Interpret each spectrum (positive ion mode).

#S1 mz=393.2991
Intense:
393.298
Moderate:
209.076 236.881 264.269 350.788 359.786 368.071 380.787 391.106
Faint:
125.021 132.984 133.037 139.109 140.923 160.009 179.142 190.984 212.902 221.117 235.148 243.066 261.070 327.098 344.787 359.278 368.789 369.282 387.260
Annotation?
Best ion formula, uncertain: C22H42NaO4+. Another ion of the same compound would help confirm this. RT = 10.7 min

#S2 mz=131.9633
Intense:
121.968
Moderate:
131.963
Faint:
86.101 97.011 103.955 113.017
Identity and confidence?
Reads as inorganic or metal-containing ion. Confidence 0.80. RT = 10.7 min

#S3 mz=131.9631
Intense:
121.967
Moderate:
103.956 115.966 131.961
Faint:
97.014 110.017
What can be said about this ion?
Reads as inorganic or metal-containing ion. Confidence 0.80. RT = 10.7 min

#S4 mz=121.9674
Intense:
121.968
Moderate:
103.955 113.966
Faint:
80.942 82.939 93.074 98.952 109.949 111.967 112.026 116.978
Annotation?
Reads as inorganic or metal-containing ion. Confidence 0.80. RT = 10.7 min

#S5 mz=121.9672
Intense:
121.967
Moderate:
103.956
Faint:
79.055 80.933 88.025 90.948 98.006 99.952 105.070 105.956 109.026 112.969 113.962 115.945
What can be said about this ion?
Reads as inorganic or metal-containing ion. Confidence 0.80. RT = 10.7 min

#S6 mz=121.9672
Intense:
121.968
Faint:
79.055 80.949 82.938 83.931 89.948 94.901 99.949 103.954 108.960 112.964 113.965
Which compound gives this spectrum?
Reads as inorganic or metal-containing ion. This scan alone may not settle the call. Confidence 0.78. RT = 10.8 min

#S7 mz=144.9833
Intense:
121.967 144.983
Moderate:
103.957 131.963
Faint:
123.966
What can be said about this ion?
Best ion formula, uncertain: C5H2N2NaS+. This spectrum alone may not be enough to confirm it. Much of the strong signal is not assigned to this ion. RT = 10.8 min

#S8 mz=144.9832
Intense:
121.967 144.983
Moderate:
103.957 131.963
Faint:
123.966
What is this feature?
Best ion formula, uncertain: C5H2N2NaS+. This spectrum alone may not be enough to confirm it. Much of the strong signal is not assigned to this ion. RT = 10.8 min

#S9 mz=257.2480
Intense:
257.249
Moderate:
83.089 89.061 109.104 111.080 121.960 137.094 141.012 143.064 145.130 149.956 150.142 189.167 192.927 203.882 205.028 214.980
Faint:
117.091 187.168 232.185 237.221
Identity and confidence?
Best ion formula, uncertain: C16H33O2+. RT = 10.8 min

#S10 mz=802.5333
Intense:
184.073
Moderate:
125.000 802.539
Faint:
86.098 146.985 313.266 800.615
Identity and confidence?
Best ion formula, uncertain: C44H78NNaO8P+. This scan alone may not settle the call. Confidence 0.76. RT = 10.8 min.
Assigned peaks: 802.539 C44H78NNaO8P+ (precursor) | 146.985 C4H4O4P+

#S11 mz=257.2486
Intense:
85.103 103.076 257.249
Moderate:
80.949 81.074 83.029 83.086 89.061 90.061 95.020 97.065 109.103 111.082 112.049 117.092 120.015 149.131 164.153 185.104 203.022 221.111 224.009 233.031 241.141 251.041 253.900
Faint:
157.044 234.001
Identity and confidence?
Ion C16H33O2+, likely [M+H]+ of C16H32O2; structure open. Much of the strong signal is not assigned to this ion. RT = 10.8 min

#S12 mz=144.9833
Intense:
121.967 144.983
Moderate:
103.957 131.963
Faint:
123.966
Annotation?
Best ion formula, uncertain: C5H2N2NaS+. This spectrum alone may not be enough to confirm it. Much of the strong signal is not assigned to this ion. RT = 10.8 min

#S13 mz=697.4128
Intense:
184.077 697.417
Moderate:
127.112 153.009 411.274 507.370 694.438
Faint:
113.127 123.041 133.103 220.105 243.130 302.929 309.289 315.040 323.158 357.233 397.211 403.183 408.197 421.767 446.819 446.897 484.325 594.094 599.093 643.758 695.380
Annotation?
Formula: undetermined. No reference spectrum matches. RT = 10.9 min

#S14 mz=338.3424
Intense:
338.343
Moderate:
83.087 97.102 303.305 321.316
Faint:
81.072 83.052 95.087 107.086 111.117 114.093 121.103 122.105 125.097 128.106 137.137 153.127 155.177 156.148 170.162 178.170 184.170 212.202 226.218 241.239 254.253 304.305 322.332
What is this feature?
Ion C22H44NO+, likely [M+H]+ of C22H43NO; structure open. Confidence 0.77. RT = 10.9 min.
Assigned peaks: 338.343 C22H44NO+ (precursor) | 321.316 C22H41O+ loss of NH3 | 303.305 C22H39+ loss of H2O + NH3 | 226.218 C14H28NO+ | 212.202 C13H26NO+ | 184.170 C11H22NO+ | 153.127 C10H17O+ | 128.106 C7H14NO+ | 125.097 C8H13O+ | 111.117 C8H15+ | 107.086 C8H11+ | 97.102 C7H13+

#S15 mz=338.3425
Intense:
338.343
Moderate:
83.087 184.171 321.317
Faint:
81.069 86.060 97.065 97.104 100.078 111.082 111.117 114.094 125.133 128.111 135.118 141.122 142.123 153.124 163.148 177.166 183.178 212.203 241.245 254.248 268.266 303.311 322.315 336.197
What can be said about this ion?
Probably FA 22:1 amide, C22H43NO, as [M+H]+. Confidence 0.90. RT = 10.9 min.
Assigned peaks: 338.343 C22H44NO+ (precursor) | 321.317 C22H41O+ loss of NH3 | 254.248 C16H32NO+ loss of C6H12 | 163.148 C12H19+ | 142.123 C8H16NO+ | 135.118 C10H15+ | 125.133 C9H17+ | 111.117 C8H15+ | 97.065 C6H9O+ | 86.060 C4H8NO+

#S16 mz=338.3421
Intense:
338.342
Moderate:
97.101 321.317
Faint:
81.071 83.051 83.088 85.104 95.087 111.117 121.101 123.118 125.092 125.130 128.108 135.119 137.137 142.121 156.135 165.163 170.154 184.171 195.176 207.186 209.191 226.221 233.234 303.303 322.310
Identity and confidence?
Probably FA 22:1 amide, C22H43NO, as [M+H]+. RT = 10.9 min

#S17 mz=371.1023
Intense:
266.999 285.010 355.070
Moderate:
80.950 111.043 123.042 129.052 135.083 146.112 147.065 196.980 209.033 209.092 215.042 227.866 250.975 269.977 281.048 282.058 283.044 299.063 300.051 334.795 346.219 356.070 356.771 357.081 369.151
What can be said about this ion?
Reads as siloxane background ion. This scan alone may not settle the call. Confidence 0.93. RT = 10.9 min

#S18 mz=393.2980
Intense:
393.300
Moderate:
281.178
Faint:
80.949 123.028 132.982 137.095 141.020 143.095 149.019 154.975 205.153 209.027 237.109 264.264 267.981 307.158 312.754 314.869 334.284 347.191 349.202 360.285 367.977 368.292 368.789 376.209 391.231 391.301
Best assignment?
Best ion formula, uncertain: C22H42NaO4+. Another ion of the same compound would help confirm this. RT = 11.2 min

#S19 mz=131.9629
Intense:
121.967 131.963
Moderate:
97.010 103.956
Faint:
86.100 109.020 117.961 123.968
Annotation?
Reads as inorganic or metal-containing ion. Confidence 0.80. RT = 11.2 min

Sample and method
MS platform: maXis 4G
Study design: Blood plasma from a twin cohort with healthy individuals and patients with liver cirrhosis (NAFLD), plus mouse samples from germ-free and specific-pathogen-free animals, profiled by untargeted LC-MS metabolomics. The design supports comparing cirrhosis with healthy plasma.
Run type: blank
Study: Nobel twin study blood plasma
